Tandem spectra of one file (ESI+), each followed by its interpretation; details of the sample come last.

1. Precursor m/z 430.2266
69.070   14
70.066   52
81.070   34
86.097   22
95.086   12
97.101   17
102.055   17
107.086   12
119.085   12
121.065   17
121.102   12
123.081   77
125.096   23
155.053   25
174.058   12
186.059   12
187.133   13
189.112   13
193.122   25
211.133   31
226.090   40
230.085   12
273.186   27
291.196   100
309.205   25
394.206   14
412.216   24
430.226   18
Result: Best ion formula, uncertain: C21H36NO6S+. This scan alone may not settle the call. Confidence 0.90. RT 460 s.
Peak formulas, by exact mass: 69.070 C5H9+ | 70.066 C4H8N+ | 81.070 C6H9+ | 86.097 C5H12N+ | 95.086 C7H11+ | 97.101 C7H13+ | 102.055 C4H8NO2+ | 107.086 C8H11+ | 119.085 C9H11+ | 121.065 C8H9O+ | 121.102 C9H13+ | 123.081 C8H11O+ | 125.096 C8H13O+ | 155.053 C8H11OS+ | 174.058 C7H12NO2S+ | 186.059 C8H12NO2S+ | 187.133 C10H19O3+ | 189.112 C9H17O4+ | 193.122 C12H17O2+ | 211.133 C12H19O3+ | 226.090 C11H16NO2S+ | 230.085 C10H16NO3S+ | 273.186 C18H25O2+ | 291.196 C18H27O3+ | 394.206 C21H32NO4S+ loss of 2 H2O | 412.216 C21H34NO5S+ loss of H2O | 430.226 C21H36NO6S+ precursor

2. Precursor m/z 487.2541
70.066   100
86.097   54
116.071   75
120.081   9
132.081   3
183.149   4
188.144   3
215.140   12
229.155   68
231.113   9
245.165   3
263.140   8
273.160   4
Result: Best ion formula, uncertain: C25H35N4O6+. Confidence 0.66. RT 461 s.
Peak formulas, by exact mass: 70.066 C4H8N+ | 86.097 C5H12N+ | 116.071 C5H10NO2+ | 120.081 C8H10N+ | 183.149 C10H19N2O+ | 215.140 C10H19N2O3+ | 229.155 C11H21N2O3+ | 231.113 C13H15N2O2+ | 263.140 C14H19N2O3+ | 273.160 C16H21N2O2+
Possible structures for C25H34N4O6 [M+H]+ (probability): CC(C)CC(NC(=O)C(Cc1ccccc1)NC(=O)C1CCC(=O)N1)C(=O)N1CCCC1C(=O)O (in silico): 14% | not listed: 86%

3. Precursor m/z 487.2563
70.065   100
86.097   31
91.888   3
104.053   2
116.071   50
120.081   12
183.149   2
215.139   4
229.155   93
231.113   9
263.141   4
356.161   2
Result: Best ion formula, uncertain: C25H35N4O6+. Confidence 0.66. RT 463 s.
Peak formulas, by exact mass: 70.065 C4H8N+ | 86.097 C5H12N+ | 116.071 C5H10NO2+ | 120.081 C8H10N+ | 229.155 C11H21N2O3+ | 231.113 C13H15N2O2+
Possible structures for C25H34N4O6 [M+H]+ (probability): CC(C)CC(NC(=O)C(Cc1ccccc1)NC(=O)C1CCC(=O)N1)C(=O)N1CCCC1C(=O)O (in silico): 14% | not listed: 86%

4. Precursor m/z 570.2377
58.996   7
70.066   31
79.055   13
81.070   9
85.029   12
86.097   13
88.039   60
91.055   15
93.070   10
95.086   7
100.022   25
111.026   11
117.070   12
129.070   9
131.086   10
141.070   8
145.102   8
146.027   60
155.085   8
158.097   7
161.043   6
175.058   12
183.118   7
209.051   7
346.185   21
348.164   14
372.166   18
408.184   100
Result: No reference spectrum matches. Ranked ion formulas (unconfirmed): C27H40NO10S+ (score 0.64, explains 100%). Under C27H40NO10S+: fragments: 408.184 C21H30NO5S+, 372.166 C17H26NO8+, 348.164 C19H26NO3S+, 346.185 C20H28NO2S+, 175.058 C11H11S+, 161.043 C10H9S+, 158.097 C11H12N+, 155.085 C12H11+, 145.102 C11H13+, 141.070 C11H9+, 131.086 C10H11+, 129.070 C10H9+, 117.070 C9H9+, 111.026 C6H7S+, 95.086 C7H11+, 93.070 C7H9+, 91.055 C7H7+, 85.029 C4H5O2+, 81.070 C6H9+, 79.055 C6H7+, 58.996 C2H3S+. Neutral losses: C6H10O5 to 408.184. RT 466 s.

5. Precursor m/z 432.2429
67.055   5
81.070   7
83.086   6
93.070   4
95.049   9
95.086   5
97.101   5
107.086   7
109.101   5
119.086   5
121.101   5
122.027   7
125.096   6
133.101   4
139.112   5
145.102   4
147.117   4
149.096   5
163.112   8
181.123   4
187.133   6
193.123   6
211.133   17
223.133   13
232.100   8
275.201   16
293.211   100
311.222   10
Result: Best ion formula, uncertain: C21H38NO6S+. Confidence 0.78. RT 466 s.
Peak formulas, by exact mass: 67.055 C5H7+ | 81.070 C6H9+ | 83.086 C6H11+ | 95.049 C6H7O+ | 95.086 C7H11+ | 97.101 C7H13+ | 107.086 C8H11+ | 109.101 C8H13+ | 119.086 C9H11+ | 121.101 C9H13+ | 122.027 C3H8NO2S+ | 125.096 C8H13O+ | 133.101 C10H13+ | 139.112 C9H15O+ | 147.117 C11H15+ | 149.096 C10H13O+ | 163.112 C11H15O+ | 187.133 C10H19O3+ | 193.123 C12H17O2+ | 211.133 C12H19O3+ | 223.133 C13H19O3+ | 232.100 C10H18NO3S+ | 275.201 C18H27O2+ | 293.211 C18H29O3+ | 311.222 C18H31O4+

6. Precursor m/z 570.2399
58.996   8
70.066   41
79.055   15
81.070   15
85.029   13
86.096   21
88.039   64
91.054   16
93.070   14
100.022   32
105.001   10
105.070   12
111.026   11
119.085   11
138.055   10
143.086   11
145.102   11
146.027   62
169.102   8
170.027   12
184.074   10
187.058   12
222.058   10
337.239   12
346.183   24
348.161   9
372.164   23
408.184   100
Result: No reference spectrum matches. No confident formula. By mass alone: 169.102 C13H13+, 145.102 C11H13+, 143.086 C11H11+, 138.055 C7H8NO2+, 119.085 C9H11+, 105.070 C8H9+, 93.070 C7H9+, 91.054 C7H7+, 88.039 C3H6NO2+, 86.096 C5H12N+, 85.029 C4H5O2+, 81.070 C6H9+, 79.055 C6H7+, 70.066 C4H8N+. Possible markers: 91.054 (benzyl or tropylium), 70.066 (proline immonium). RT 467 s.

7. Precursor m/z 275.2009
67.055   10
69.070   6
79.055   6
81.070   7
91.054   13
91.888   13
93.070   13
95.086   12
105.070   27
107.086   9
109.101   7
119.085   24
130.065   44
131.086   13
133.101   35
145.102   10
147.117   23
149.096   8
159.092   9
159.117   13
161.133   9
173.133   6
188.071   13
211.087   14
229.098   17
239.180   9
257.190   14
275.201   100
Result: Composition C18H27O2+; not identified further. Class: Fatty Acyls. Confidence 1.00. RT 471 s.
Peak formulas, by exact mass: 67.055 C5H7+ | 69.070 C5H9+ | 79.055 C6H7+ | 81.070 C6H9+ | 91.054 C7H7+ | 93.070 C7H9+ | 95.086 C7H11+ | 105.070 C8H9+ | 107.086 C8H11+ | 109.101 C8H13+ | 119.085 C9H11+ | 131.086 C10H11+ | 133.101 C10H13+ | 145.102 C11H13+ | 147.117 C11H15+ | 149.096 C10H13O+ | 159.117 C12H15+ | 161.133 C12H17+ | 173.133 C13H17+ | 239.180 C18H23+ loss of 2 H2O | 257.190 C18H25O+ loss of H2O | 275.201 C18H27O2+ precursor

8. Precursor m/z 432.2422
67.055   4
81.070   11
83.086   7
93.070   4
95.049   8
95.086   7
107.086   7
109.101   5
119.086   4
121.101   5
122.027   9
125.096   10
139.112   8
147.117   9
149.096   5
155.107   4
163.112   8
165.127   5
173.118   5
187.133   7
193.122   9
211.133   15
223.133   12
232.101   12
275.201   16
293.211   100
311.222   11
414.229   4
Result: C21H38NO6S+; most likely C21H37NO6S as [M+H]+. No structure assigned. Confidence 0.73. RT 471 s.
Peak formulas, by exact mass: 67.055 C5H7+ | 81.070 C6H9+ | 83.086 C6H11+ | 93.070 C7H9+ | 95.049 C6H7O+ | 95.086 C7H11+ | 107.086 C8H11+ | 109.101 C8H13+ | 119.086 C9H11+ | 121.101 C9H13+ | 122.027 C3H8NO2S+ | 125.096 C8H13O+ | 139.112 C9H15O+ | 147.117 C11H15+ | 149.096 C10H13O+ | 155.107 C9H15O2+ | 163.112 C11H15O+ | 165.127 C11H17O+ | 173.118 C9H17O3+ | 187.133 C10H19O3+ | 193.122 C12H17O2+ | 211.133 C12H19O3+ | 223.133 C13H19O3+ | 232.101 C10H18NO3S+ | 275.201 C18H27O2+ | 293.211 C18H29O3+ | 311.222 C18H31O4+

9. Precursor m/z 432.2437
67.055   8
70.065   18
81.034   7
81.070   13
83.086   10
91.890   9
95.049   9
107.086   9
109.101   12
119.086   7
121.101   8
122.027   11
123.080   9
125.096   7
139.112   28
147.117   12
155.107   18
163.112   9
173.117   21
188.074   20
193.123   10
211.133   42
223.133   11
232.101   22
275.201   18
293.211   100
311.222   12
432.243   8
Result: C21H38NO6S+; most likely C21H37NO6S as [M+H]+. No structure assigned. Confidence 0.71. RT 477 s.
Peak formulas, by exact mass: 67.055 C5H7+ | 70.065 C4H8N+ | 81.034 C5H5O+ | 81.070 C6H9+ | 83.086 C6H11+ | 95.049 C6H7O+ | 107.086 C8H11+ | 109.101 C8H13+ | 119.086 C9H11+ | 121.101 C9H13+ | 122.027 C3H8NO2S+ | 123.080 C8H11O+ | 125.096 C8H13O+ | 139.112 C9H15O+ | 147.117 C11H15+ | 155.107 C9H15O2+ | 163.112 C11H15O+ | 173.117 C9H17O3+ | 188.074 C8H14NO2S+ | 193.123 C12H17O2+ | 211.133 C12H19O3+ | 223.133 C13H19O3+ | 232.101 C10H18NO3S+ | 275.201 C18H27O2+ | 293.211 C18H29O3+ | 311.222 C18H31O4+ | 432.243 C21H38NO6S+ precursor

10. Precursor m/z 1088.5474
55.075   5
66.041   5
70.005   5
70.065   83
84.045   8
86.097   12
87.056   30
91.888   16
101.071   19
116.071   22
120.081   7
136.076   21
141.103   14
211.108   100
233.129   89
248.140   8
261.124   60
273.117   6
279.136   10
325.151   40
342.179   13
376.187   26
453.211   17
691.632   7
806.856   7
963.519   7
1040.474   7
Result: Best ion formula, uncertain: C53H74N11O14+. Confidence 0.58. RT 478 s.
Peak formulas, by exact mass: 70.065 C4H8N+ | 84.045 C4H6NO+ | 86.097 C5H12N+ | 87.056 C3H7N2O+ | 101.071 C4H9N2O+ | 116.071 C5H10NO2+ | 120.081 C8H10N+ | 136.076 C8H10NO+ | 141.103 C7H13N2O+ | 211.108 C10H15N2O3+ | 233.129 C13H17N2O2+ | 248.140 C13H18N3O2+ | 261.124 C14H17N2O3+ | 279.136 C15H15N6+

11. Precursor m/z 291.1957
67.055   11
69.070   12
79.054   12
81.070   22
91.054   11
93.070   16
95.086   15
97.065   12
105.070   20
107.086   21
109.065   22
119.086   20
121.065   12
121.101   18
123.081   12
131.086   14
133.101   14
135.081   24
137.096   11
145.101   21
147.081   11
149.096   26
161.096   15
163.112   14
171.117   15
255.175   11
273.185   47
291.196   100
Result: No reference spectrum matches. No confident formula. Neutral losses: H2O to 273.185, 2 H2O to 255.175. By mass alone: 171.117 C13H15+, 163.112 C11H15O+, 149.096 C10H13O+, 145.101 C11H13+, 137.096 C9H13O+, 135.081 C9H11O+, 133.101 C10H13+, 131.086 C10H11+, 123.081 C8H11O+, 121.101 C9H13+, 121.065 C8H9O+, 119.086 C9H11+, 109.065 C7H9O+, 107.086 C8H11+, 105.070 C8H9+, 97.065 C6H9O+, 95.086 C7H11+, 93.070 C7H9+, 91.054 C7H7+, 81.070 C6H9+, 79.054 C6H7+, 69.070 C5H9+, 67.055 C5H7+. Possible markers: 91.054 (benzyl or tropylium). RT 482 s.

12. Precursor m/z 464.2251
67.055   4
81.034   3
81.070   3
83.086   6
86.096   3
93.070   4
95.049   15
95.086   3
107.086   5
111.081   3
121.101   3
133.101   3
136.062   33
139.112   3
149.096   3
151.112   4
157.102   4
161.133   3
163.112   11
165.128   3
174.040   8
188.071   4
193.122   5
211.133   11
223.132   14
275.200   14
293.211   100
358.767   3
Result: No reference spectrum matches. No confident formula. By mass alone: 163.112 C11H15O+, 136.062 C5H6N5+, 107.086 C8H11+, 95.049 C6H7O+, 83.086 C6H11+. Possible markers: 136.062 (protonated adenine). RT 486 s.

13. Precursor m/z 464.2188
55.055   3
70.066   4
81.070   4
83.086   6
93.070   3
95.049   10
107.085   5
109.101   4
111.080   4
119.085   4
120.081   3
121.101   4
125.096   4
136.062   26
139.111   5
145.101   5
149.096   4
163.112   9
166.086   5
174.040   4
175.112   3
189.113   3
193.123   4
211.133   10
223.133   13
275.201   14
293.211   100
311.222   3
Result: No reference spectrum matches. Ranked ion formulas (unconfirmed): C26H30N3O5+ (score 0.53, explains 92%). Top candidate: [M+H]+ of C26H29N3O5. Under C26H30N3O5+: fragments: 223.133 C13H19O3+, 211.133 C12H19O3+, 193.123 C12H17O2+, 174.040 C6H8NO5+, 166.086 C9H12NO2+, 163.112 C11H15O+, 149.096 C10H13O+, 145.101 C11H13+, 139.111 C9H15O+, 125.096 C8H13O+, 121.101 C9H13+, 119.085 C9H11+, 109.101 C8H13+, 107.085 C8H11+, 95.049 C6H7O+, 83.086 C6H11+, 70.066 C4H8N+. RT 487 s.

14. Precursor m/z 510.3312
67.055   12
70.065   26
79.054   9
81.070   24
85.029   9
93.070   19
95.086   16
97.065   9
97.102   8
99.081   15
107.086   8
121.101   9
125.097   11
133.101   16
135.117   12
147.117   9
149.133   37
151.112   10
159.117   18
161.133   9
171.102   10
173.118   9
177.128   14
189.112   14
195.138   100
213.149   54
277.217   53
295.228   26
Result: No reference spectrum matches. No confident formula. By mass alone: 173.118 C9H17O3+, 171.102 C9H15O3+, 161.133 C12H17+, 159.117 C12H15+, 151.112 C10H15O+, 149.133 C11H17+, 147.117 C11H15+, 135.117 C10H15+, 133.101 C10H13+, 125.097 C8H13O+, 121.101 C9H13+, 107.086 C8H11+, 99.081 C6H11O+, 97.102 C7H13+, 97.065 C6H9O+, 95.086 C7H11+, 93.070 C7H9+, 85.029 C4H5O2+, 81.070 C6H9+, 79.054 C6H7+, 70.065 C4H8N+, 67.055 C5H7+. Possible markers: 70.065 (proline immonium). RT 487 s.

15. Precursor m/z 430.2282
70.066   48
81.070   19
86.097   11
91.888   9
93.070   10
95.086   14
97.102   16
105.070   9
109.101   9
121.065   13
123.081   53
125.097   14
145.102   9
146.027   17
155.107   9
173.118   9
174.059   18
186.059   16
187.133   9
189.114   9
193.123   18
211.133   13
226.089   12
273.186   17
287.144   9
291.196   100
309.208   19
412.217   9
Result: Best ion formula, uncertain: C21H36NO6S+. This scan alone may not settle the call. Confidence 0.71. RT 489 s.
Peak formulas, by exact mass: 70.066 C4H8N+ | 81.070 C6H9+ | 86.097 C5H12N+ | 93.070 C7H9+ | 95.086 C7H11+ | 97.102 C7H13+ | 105.070 C8H9+ | 109.101 C8H13+ | 121.065 C8H9O+ | 123.081 C8H11O+ | 125.097 C8H13O+ | 145.102 C11H13+ | 146.027 C5H8NO2S+ | 155.107 C9H15O2+ | 173.118 C9H17O3+ | 174.059 C7H12NO2S+ | 186.059 C8H12NO2S+ | 187.133 C10H19O3+ | 193.123 C12H17O2+ | 211.133 C12H19O3+ | 226.089 C11H16NO2S+ | 273.186 C18H25O2+ | 291.196 C18H27O3+ | 412.217 C21H34NO5S+ loss of H2O

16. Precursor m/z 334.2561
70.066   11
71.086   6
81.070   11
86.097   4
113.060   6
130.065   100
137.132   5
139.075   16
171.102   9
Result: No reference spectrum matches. Ranked ion formulas (unconfirmed): C21H36NS+ (score 0.27, explains 71%). By mass alone: 137.132 C10H17+, 130.065 C9H8N+, 113.060 C6H9O2+, 81.070 C6H9+, 71.086 C5H11+, 70.066 C4H8N+. Possible markers: 130.065 (indole methylene). RT 490 s.

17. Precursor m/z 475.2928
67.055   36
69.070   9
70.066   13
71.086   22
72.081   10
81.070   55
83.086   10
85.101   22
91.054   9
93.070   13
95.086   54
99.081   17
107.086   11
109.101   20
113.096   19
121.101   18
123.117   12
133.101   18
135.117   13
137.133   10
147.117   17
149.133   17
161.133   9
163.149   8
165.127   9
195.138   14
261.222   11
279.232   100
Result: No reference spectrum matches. No confident formula. By mass alone: 165.127 C11H17O+, 163.149 C12H19+, 161.133 C12H17+, 149.133 C11H17+, 147.117 C11H15+, 137.133 C10H17+, 135.117 C10H15+, 133.101 C10H13+, 123.117 C9H15+, 121.101 C9H13+, 113.096 C7H13O+, 109.101 C8H13+, 107.086 C8H11+, 99.081 C6H11O+, 95.086 C7H11+, 93.070 C7H9+, 91.054 C7H7+, 85.101 C6H13+, 83.086 C6H11+, 81.070 C6H9+, 72.081 C4H10N+, 71.086 C5H11+, 70.066 C4H8N+, 69.070 C5H9+, 67.055 C5H7+. RT 492 s.

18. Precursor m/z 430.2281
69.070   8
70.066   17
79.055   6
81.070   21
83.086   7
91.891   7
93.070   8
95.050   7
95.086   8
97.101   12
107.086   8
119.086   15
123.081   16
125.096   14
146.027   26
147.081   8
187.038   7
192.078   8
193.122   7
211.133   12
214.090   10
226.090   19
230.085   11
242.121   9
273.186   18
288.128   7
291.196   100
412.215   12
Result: C21H36NO6S+; most likely C21H35NO6S as [M+H]+. No structure assigned. Confidence 0.76. RT 494 s.
Peak formulas, by exact mass: 69.070 C5H9+ | 70.066 C4H8N+ | 79.055 C6H7+ | 81.070 C6H9+ | 83.086 C6H11+ | 93.070 C7H9+ | 95.050 C6H7O+ | 95.086 C7H11+ | 97.101 C7H13+ | 107.086 C8H11+ | 119.086 C9H11+ | 123.081 C8H11O+ | 125.096 C8H13O+ | 146.027 C5H8NO2S+ | 147.081 C10H11O+ | 187.038 C11H7O3+ | 193.122 C12H17O2+ | 211.133 C12H19O3+ | 214.090 C10H16NO2S+ | 226.090 C11H16NO2S+ | 230.085 C10H16NO3S+ | 242.121 C12H20NO2S+ | 273.186 C18H25O2+ | 288.128 C13H22NO4S+ | 291.196 C18H27O3+ | 412.215 C21H34NO5S+ loss of H2O

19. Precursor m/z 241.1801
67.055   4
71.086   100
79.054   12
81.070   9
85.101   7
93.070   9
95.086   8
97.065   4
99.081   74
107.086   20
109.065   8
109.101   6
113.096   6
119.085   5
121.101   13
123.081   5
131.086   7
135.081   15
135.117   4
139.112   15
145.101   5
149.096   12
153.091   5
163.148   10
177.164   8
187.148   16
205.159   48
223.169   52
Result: Tentatively the lipid FA 14:2;O (C14H24O3, [M+H]+). Confidence 0.58. RT 497 s.
Peak formulas, by exact mass: 67.055 C5H7+ | 71.086 C5H11+ | 79.054 C6H7+ | 81.070 C6H9+ | 85.101 C6H13+ | 93.070 C7H9+ | 95.086 C7H11+ | 99.081 C6H11O+ | 107.086 C8H11+ | 109.065 C7H9O+ | 109.101 C8H13+ | 113.096 C7H13O+ | 119.085 C9H11+ | 121.101 C9H13+ | 123.081 C8H11O+ | 131.086 C10H11+ | 139.112 C9H15O+ | 145.101 C11H13+ loss of C3H12O3 | 153.091 C9H13O2+ loss of C5H12O | 163.148 C12H19+ loss of C2H6O3 | 177.164 C13H21+ loss of CH2O2 + H2O | 187.148 C14H19+ loss of 3 H2O | 205.159 C14H21O+ loss of 2 H2O | 223.169 C14H23O2+ loss of H2O

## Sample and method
Source given for the study: 818|Bacteroides thetaiotaomicron
Acquired on: Q Exactive
Medium: PSB
Extract: C18 SPE, methanol-water (1:1)
Treatment: Lettuce extract
Time: 72 h
Method: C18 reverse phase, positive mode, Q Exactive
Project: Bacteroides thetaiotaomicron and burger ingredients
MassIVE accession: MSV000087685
